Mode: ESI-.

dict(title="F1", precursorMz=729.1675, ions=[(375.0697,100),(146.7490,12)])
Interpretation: The ion is C32H34NaO18-. Another ion of the same compound would help confirm this. Estimated probability 0.90. tR 127 s. Energy setting: 30.

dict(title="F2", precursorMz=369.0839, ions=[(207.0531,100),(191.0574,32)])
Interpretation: The ion is C16H17O10-. A better scan would help confirm this. Some main peaks are unassigned, so the spectrum may be mixed. tR 121 s. Energy setting: 30.

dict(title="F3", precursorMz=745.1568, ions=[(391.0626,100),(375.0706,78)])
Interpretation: Tentative composition C32H34NaO19-. Another ion of the same compound would help confirm this. Estimated probability 0.71. tR 127 s. Energy setting: 30.

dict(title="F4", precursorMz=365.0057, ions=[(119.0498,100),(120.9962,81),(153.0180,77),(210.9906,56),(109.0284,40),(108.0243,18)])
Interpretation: Tentative formulas, best first: C9H11N4O8P2-, score 0.70. If right, neutral C9H12N4O8P2, [M-H]-. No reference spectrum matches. tR 104 s. Energy setting: 30.

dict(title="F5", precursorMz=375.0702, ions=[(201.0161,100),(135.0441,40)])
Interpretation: [M+Na-2H]- of C16H18O9, probably Chlorogenic Acid, O=C(C=Cc1ccc(O)c(O)c1)OC1CC(O)(C(=O)O)CC(O)C1O. Likely class: Cinnamic acids and derivatives. Another ion of the same compound would help confirm this. Estimated probability 0.80. tR 134 s. Energy setting: 30.
Assigned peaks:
- 201.0161 C9H6NaO4- (loss of C7H10O5)
- 135.0441 C8H7O2- from *C=Cc1ccc(O)c(O)c1

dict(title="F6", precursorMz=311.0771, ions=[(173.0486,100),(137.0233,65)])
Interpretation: The ion is C14H15O8-. A better scan would help confirm this. Some main peaks are unassigned, so the spectrum may be mixed. tR 124 s. Energy setting: 30.

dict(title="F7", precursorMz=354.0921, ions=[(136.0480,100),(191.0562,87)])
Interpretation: The ion is C16H17O9-. The selected precursor is its M+1 isotope peak. tR 112 s. Energy setting: 30.

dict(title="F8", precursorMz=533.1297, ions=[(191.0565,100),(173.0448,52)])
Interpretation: Likely formula C25H26O13 ([M-H]-, ion C25H25O13-). Estimated probability 0.97. tR 110 s. Energy setting: 30.
Assigned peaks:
- 191.0565 C7H11O6-
- 173.0448 C7H9O5-
Possible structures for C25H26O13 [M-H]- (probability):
- COc1cc(C(=O)OC2CC(O)(C(=O)O)CC(O)C2OC(=O)C=Cc2ccc(O)c(O)c2)cc(OC)c1O: 8%
- COc1cc(C(=O)OC2CC(O)(C(=O)O)CC(OC(=O)C=Cc3ccc(O)c(O)c3)C2O)cc(OC)c1O: 4%
- none of these: 88%

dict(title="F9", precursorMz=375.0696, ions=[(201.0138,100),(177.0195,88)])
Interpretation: The ion is C16H16NaO9-. Another ion of the same compound would help confirm this. Some main peaks are unassigned, so the spectrum may be mixed. tR 123 s. Energy setting: 30.

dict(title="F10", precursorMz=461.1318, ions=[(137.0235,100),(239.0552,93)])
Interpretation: [M-H]- of C19H26O13; a weak lead is O=C(OCC1OC(OC2(CO)OC(CO)C(O)C2O)C(O)C(O)C1O)c1ccc(O)cc1 or something close to it. Estimated probability 0.55. tR 102 s. Energy setting: 30.
Assigned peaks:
- 239.0552 C11H11O6-
- 137.0235 C7H5O3-
Possible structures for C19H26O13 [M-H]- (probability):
- O=C(OCC1OC(OC2(CO)OC(CO)C(O)C2O)C(O)C(O)C1O)c1ccc(O)cc1: 23%
- none of these: 77%

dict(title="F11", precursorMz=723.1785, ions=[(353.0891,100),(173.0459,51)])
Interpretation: Likely formula C31H34O17 ([M+HCOO]-, ion C32H35O19-). Estimated probability 0.79. tR 126 s. Energy setting: 30.
Assigned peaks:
- 353.0891 C16H17O9-
- 173.0459 C7H9O5-

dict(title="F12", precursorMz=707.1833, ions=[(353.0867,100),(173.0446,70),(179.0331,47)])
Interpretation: The ion is C32H35O18-. Estimated probability 1.00. tR 125 s. Energy setting: 30.
Assigned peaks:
- 353.0867 C16H17O9-
- 173.0446 C7H9O5-

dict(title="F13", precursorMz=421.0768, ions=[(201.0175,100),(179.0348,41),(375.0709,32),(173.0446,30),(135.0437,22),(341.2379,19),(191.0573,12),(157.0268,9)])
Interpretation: Tentative composition C17H18NaO11-. Another ion of the same compound would help confirm this. Estimated probability 0.74. tR 134 s. Energy setting: 30.
Assigned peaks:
- 375.0709 C16H16NaO9- (loss of CH2O2)
- 201.0175 C9H6NaO4-
- 179.0348 C9H7O4-
- 173.0446 C7H9O5-
- 157.0268 C8H6NaO2-

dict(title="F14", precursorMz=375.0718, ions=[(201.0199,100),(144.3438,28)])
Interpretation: The ion is C18H15O9-. A better scan would help confirm this. Estimated probability 0.94. tR 120 s. Energy setting: 30.

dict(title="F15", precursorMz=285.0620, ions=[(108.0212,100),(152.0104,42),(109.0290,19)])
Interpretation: [M-H]- of C12H14O8; a weak lead is O=C(O)c1cc(OC2OCC(O)C(O)C2O)ccc1O or something close to it. Likely class: Organooxygen compounds. Estimated probability 0.52. tR 101 s. Energy setting: 30.
Assigned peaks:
- 152.0104 C7H4O4-•
- 109.0290 C6H5O2- (loss of C6H8O6)
- 108.0212 C6H4O2-•
Possible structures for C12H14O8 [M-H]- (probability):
- O=C(O)c1cc(OC2OCC(O)C(O)C2O)ccc1O: 41%
- 2,3-dihydroxybenzoic acid, O=C(O)c1cccc(OC2OCC(O)C(O)C2O)c1O: 4%
- none of these: 55%

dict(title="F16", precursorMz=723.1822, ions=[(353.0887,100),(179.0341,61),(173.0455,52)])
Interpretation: Likely formula C31H34O17 ([M+HCOO]-, ion C32H35O19-). Estimated probability 0.79. tR 127 s. Energy setting: 30.
Assigned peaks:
- 353.0887 C16H17O9-
- 179.0341 C9H7O4-
- 173.0455 C7H9O5-

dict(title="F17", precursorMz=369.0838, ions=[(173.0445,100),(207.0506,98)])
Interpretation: Likely formula C16H18O10 ([M-H]-, ion C16H17O10-). A better scan would help confirm this. Estimated probability 0.82. tR 110 s. Energy setting: 30.
Assigned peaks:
- 207.0506 C7H11O7- (loss of C9H6O3)
- 173.0445 C7H9O5- (loss of C9H8O5)
Possible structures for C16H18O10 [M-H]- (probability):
- O=C(C=Cc1ccc(O)c(O)c1)OC1CC(O)(C(=O)O)C(O)C(O)C1O: 22%
- O=C(C=Cc1ccc(O)c(O)c1)OC1(O)CC(O)(C(=O)O)CC(O)C1O: 5%
- O=C(C=Cc1ccc(O)c(O)c1)OC1(C(=O)O)CC(O)C(O)C(O)C1O (in silico): 3%
- none of these: 70%

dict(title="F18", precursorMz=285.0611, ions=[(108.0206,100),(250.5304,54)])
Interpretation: [M-H]- of C12H14O8; a weak lead is O=C(O)c1cc(OC2OCC(O)C(O)C2O)ccc1O or something close to it. Likely class: Organooxygen compounds. A better scan would help confirm this. Estimated probability 0.52. tR 112 s. Energy setting: 30.
Assigned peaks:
- 108.0206 C6H4O2-•
Possible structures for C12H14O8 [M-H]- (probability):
- O=C(O)c1cc(OC2OCC(O)C(O)C2O)ccc1O: 36%
- 2,3-dihydroxybenzoic acid, O=C(O)c1cccc(OC2OCC(O)C(O)C2O)c1O: 3%
- none of these: 61%

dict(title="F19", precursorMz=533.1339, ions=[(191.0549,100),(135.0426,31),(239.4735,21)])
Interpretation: Likely formula C25H26O13 ([M-H]-, ion C25H25O13-). A better scan would help confirm this. Estimated probability 0.91. tR 106 s. Energy setting: 30.
Assigned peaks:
- 191.0549 C7H11O6-
Possible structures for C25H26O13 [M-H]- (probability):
- COc1cc(C(=O)OC2CC(O)(C(=O)O)CC(O)C2OC(=O)C=Cc2ccc(O)c(O)c2)cc(OC)c1O: 7%
- COc1cc(C(=O)OC2CC(O)(C(=O)O)CC(OC(=O)C=Cc3ccc(O)c(O)c3)C2O)cc(OC)c1O: 4%
- none of these: 89%

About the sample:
Source: Ipomoea batatas
Instrument: Shimadzu LCMS-9030
Extract: 80% methanol
Material: leaves
Method: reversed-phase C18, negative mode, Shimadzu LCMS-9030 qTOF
Strain: Atacama
Run details: number: 1
Dataset: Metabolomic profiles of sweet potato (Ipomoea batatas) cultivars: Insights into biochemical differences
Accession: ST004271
